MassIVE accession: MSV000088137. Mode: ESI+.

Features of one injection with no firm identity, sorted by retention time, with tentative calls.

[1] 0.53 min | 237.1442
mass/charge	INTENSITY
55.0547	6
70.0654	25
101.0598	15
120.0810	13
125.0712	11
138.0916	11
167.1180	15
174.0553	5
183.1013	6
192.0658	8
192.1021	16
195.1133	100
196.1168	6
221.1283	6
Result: By mass alone: 101.0598 C5H9O2+, 70.0654 C4H8N+, 55.0547 C4H7+.

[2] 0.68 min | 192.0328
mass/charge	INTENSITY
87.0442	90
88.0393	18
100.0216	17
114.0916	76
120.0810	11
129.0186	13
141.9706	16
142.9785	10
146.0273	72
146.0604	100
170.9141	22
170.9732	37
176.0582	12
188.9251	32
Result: C6H10NO4S+; most likely C6H9NO4S as [M+H]+. No structure assigned.

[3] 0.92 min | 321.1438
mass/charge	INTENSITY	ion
84.0009	7
103.0544	8	C8H7+
107.0493	7	C7H7O+
131.0493	12	C9H7O+
137.0717	7	C7H9N2O+
163.8091	6
173.0925	21	C7H13N2O3+
188.0717	7	C11H10NO2+
222.9332	7
251.1277	6	C14H19O4+ (loss of C2H2N2O)
259.1548	7
303.1346	8	C16H19N2O4+ (loss of H2O)
312.6785	6
321.1446	100	C16H21N2O5+ precursor
Result: C16H21N2O5+; most likely C16H20N2O5 as [M+H]+. No structure assigned. A better scan would help confirm this. (p = 0.75).
Ranked candidates for C16H20N2O5 [M+H]+: O=C(O)CCCC(NCCc1c[nH]c2ccc(O)cc12)C(=O)O (in silico) (11%) | something else (89%)

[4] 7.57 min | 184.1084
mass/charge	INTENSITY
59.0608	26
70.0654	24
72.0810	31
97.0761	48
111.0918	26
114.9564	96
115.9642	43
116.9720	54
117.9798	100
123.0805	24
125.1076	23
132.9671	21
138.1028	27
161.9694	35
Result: Ion formula probably C8H14N3O2+. This spectrum alone may not be enough to confirm it.
